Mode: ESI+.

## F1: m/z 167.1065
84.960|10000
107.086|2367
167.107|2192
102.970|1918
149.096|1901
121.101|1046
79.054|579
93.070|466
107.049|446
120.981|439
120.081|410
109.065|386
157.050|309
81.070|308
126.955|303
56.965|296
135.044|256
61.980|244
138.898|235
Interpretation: Composition C10H15O2+; not identified further. RT 2.7 min.

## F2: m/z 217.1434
97.101|10000 C7H13+
217.143|9170 precursor
55.055|7554 C4H7+
83.086|4824 C6H11+
125.096|4543 C8H13O+ loss of C3H8O3
79.054|4229 C6H7+
107.085|3677 C8H11+
57.034|2627 C3H5O+
81.070|2286 C6H9+
67.055|1869 C5H7+
69.070|1838 C5H9+
69.974|406
83.049|397
Interpretation: A weak lead: MG 8:0;O, C11H22O5, [M+H-H2O]+. RT 2.7 min.

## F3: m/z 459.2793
89.060|10000 C4H9O2+ (*CCOCCO)
133.086|5444 C6H13O3+ (*CCOCCOCCO)
246.134|2004
87.044|673 C4H7O2+
352.906|608
179.910|478
Interpretation: Likely decaethylene glycol, OCCOCCOCCOCCOCCOCCOCCOCCOCCOCCO (C20H42O11, [M+H]+). Class: Organooxygen compounds. RT 2.7 min.
Candidates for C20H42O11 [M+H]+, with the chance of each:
  89% decaethylene glycol, OCCOCCOCCOCCOCCOCCOCCOCCOCCOCCO
  11% something else

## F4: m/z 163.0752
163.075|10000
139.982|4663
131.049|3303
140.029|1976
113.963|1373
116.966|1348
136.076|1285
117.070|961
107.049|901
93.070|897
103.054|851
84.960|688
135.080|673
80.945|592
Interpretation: Composition C10H11O2+; not identified further. RT 2.8 min.

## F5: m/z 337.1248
232.070|10000 C11H13NaO4+•
305.099|2161 C14H18NaO6+ loss of CH4O
258.850|525
222.807|499
88.003|431
88.938|410
Interpretation: Ion C15H22NaO7+, likely [M+Na]+ of C15H22O7; structure open. This scan alone may not settle the call. RT 2.8 min.
Candidates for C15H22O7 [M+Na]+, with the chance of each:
  13% COc1cc(C=CCO)cc(OC)c1OC(CO)C(O)CO (in silico)
  87% something else

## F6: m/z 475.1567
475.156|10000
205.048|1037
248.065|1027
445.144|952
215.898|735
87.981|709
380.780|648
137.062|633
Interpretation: Tentative composition C22H28NaO10+. RT 2.9 min.

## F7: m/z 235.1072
235.108|10000 precursor
217.098|6812 C12H13N2O2+ loss of H2O
191.081|5640 C10H11N2O2+ loss of C2H4O
189.102|977 C11H13N2O+ loss of CH2O2
147.092|574 C9H11N2+ loss of C3H4O3
Interpretation: Tentatively 4-(2-hydroxyethyl)-6,7-dimethyl-1H-quinoxaline-2,3-dione, Cc1cc2[nH]c(=O)c(=O)n(CCO)c2cc1C (C12H14N2O3, [M+H]+). RT 2.9 min.
Candidates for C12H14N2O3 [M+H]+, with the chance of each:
  56% 4-(2-hydroxyethyl)-6,7-dimethyl-1H-quinoxaline-2,3-dione, Cc1cc2[nH]c(=O)c(=O)n(CCO)c2cc1C
  44% something else

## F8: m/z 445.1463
445.146|10000 precursor
415.138|2090
248.065|2064 C11H13NaO5+•
218.056|431 C12H10O4+•
94.039|214
72.003|208
52.969|194
62.908|189
Interpretation: Tentative composition C21H26NaO9+. This scan alone may not settle the call. RT 2.9 min.

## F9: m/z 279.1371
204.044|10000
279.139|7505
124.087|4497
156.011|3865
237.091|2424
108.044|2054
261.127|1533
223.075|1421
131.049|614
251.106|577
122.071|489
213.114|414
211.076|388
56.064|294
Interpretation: Tentative composition C19H19O2+. This scan alone may not settle the call. Much of the strong signal is not assigned to this ion. RT 3.0 min.

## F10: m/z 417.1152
417.114|10000 precursor
167.070|1227 C9H11O3+
233.081|1103 C13H13O4+
181.051|580
173.059|555 C11H9O2+
232.857|548
192.894|508
53.997|432
Interpretation: Ion C19H22NaO9+, likely [M+Na]+ of C19H22O9; structure open. RT 3.0 min.
Candidates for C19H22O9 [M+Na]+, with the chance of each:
  34% COc1cc(C(O)C(CO)Oc2c(OC)cc(C(=O)O)cc2OC)ccc1O
  66% something else

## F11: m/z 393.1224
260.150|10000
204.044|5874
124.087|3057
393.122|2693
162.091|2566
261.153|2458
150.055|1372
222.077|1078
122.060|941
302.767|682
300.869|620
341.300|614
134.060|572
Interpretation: Fragments with one fitting formula: 124.087 C6H10N3+, 122.060 C7H8NO+. No confident formula. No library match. RT 3.0 min.

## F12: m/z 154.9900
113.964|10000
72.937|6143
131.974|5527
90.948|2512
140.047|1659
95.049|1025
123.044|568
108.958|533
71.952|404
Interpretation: Likely inorganic or metal-containing ion. RT 3.1 min.

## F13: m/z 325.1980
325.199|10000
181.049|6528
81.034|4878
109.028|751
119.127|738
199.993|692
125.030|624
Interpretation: Fragments with one fitting formula: 109.028 C6H5O2+, 81.034 C5H5O+. No confident formula. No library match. RT 3.1 min.

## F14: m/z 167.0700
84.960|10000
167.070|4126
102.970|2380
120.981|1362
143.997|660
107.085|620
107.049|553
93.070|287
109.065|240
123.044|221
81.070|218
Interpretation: Ion C9H11O3+, likely [M+H]+ of C9H10O3; structure open. Much of the strong signal is not assigned to this ion. RT 3.1 min.

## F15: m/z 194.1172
194.117|10000 precursor
135.044|6729 C8H7O2+ loss of C3H9N
58.066|2159 C3H8N+
107.049|280 C7H7O+ loss of C4H9NO
Interpretation: Ion C11H16NO2+, likely [M]+ of C11H16NO2; structure open. RT 3.1 min.
Candidates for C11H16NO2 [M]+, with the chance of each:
  54% (4-carboxyphenyl)methyl-trimethylazanium, C[N+](C)(C)Cc1ccc(C(=O)O)cc1
  6% (3-carboxyphenyl)methyl-trimethylazanium, C[N+](C)(C)Cc1cccc(C(=O)O)c1
  40% something else

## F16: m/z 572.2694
167.070|10000 C9H11O3+
193.086|2859 C11H13O3+
163.075|2284 C10H11O2+
405.189|1904
355.155|1320
161.060|505 C10H9O2+
168.074|429
107.049|424 C7H7O+
181.086|408 C10H13O3+
187.076|403 C12H11O2+
131.049|388
137.060|333
151.075|328
233.118|317
179.070|286
177.091|256
356.153|256
145.064|244
219.101|228
236.036|228
274.861|226
237.113|223
Interpretation: [M+NH4]+ of C27H38O12; a weak lead is Ssioriside, COc1cc(CC(CO)C(COC2OCC(O)C(O)C2O)Cc2cc(OC)c(O)c(OC)c2)cc(OC)c1O or something close to it. Class: Lignan glycosides. RT 3.1 min.
Candidates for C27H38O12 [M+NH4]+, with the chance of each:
  68% Ssioriside, COc1cc(CC(CO)C(COC2OCC(O)C(O)C2O)Cc2cc(OC)c(O)c(OC)c2)cc(OC)c1O
  32% something else

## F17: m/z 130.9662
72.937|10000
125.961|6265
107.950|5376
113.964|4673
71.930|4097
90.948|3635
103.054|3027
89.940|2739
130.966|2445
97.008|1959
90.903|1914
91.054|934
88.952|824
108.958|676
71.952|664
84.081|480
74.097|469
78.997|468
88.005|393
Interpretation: Likely inorganic or metal-containing ion. RT 3.2 min.

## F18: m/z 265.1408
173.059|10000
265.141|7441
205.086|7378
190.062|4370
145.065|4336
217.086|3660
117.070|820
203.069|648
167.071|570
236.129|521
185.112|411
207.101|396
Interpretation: No confident formula. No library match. RT 3.2 min.

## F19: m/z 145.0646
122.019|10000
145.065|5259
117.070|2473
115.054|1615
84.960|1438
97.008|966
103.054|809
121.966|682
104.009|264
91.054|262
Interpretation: Composition C10H9O+; not identified further. This scan alone may not settle the call. Much of the strong signal is not assigned to this ion. RT 3.2 min.

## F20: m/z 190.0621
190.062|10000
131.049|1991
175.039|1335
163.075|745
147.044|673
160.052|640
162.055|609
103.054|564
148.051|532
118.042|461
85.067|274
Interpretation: Mass differences fit CH2O to 160.052, C2H2O to 148.051. No confident formula. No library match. RT 3.2 min.

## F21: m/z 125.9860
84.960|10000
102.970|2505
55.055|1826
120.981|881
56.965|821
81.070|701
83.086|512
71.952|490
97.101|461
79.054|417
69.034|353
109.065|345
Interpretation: No confident formula. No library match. RT 3.2 min.

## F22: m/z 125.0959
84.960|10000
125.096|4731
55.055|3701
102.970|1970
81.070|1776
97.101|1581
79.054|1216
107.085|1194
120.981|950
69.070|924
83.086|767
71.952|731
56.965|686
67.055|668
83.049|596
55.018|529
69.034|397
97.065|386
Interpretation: Ion C8H13O+, likely [M+H]+ of C8H12O; structure open. RT 3.2 min.

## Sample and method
Species: Homo sapiens
Mass spectrometer: Q Exactive
Treatment: sleep restriction/sleep loss
Material: stool
Extract: ethanol-water (9:1)
Method: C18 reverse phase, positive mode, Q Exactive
Time: visit 2
Title: ONR Primary - Stool
